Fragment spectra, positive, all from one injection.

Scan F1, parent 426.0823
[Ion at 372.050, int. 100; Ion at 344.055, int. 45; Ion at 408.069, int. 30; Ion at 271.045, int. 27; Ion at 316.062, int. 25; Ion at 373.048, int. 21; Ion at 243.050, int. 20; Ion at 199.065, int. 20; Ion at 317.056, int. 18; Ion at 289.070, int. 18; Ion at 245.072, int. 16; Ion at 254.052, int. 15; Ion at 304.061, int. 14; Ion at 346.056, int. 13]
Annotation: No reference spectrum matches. Tentative formulas, best first: C16H21NNaO9S+ 0.68. If right, neutral C16H21NO9S, [M+Na]+. Assuming C16H21NNaO9S+: fragments: 408.069 C16H19NNaO8S+, 271.045 C11H11O8+, 254.052 C7H12NO9+, 243.050 C10H11O7+, 199.065 C6H15O5S+. Neutral losses: 3 H2O to 372.050. Elutes at 175 s.

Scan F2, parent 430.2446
[Ion at 216.125, int. 100 C10H18NO4+; Ion at 159.064, int. 43 C7H11O4+ (piece *CCOC(=O)CCC(=O)OC); Ion at 99.043, int. 13 C5H7O2+; Ion at 160.070, int. 10; Ion at 124.121, int. 10; Ion at 208.051, int. 9; Ion at 393.149, int. 8; Ion at 128.104, int. 8; Ion at 416.230, int. 8 C20H34NO8+ (CH2 lost); Ion at 176.088, int. 7; Ion at 121.106, int. 7; Ion at 228.136, int. 7; Ion at 160.119, int. 7; Ion at 119.089, int. 6]
Annotation: Likely COC(=O)CCC(=O)OCCN1C(C)(C)CC(OC(=O)CCC(=O)OC)CC1(C)C (C21H35NO8, [M+H]+). This scan alone may not settle the call. Elutes at 198 s.
Structure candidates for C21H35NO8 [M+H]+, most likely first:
  COC(=O)CCC(=O)OCCN1C(C)(C)CC(OC(=O)CCC(=O)OC)CC1(C)C 73%
  other 27%

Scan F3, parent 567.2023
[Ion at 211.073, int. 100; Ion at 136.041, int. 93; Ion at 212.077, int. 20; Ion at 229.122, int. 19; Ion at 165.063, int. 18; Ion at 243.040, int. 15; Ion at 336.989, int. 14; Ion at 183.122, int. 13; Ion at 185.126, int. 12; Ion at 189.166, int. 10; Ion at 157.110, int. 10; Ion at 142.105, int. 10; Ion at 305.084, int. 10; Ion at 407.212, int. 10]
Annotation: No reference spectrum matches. No confident formula. Elutes at 225 s.

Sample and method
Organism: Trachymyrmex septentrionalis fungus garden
Acquired on: maXis
Study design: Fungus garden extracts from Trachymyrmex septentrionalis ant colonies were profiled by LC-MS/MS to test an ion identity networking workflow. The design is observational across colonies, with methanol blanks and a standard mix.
Sample: latitude and longitude as deposited: 35.88 N, 78.76 W; extract: dichloromethane-methanol 2:1; material: fungus garden; method: reverse phase C18, ESI positive, maXis Q-TOF
Study: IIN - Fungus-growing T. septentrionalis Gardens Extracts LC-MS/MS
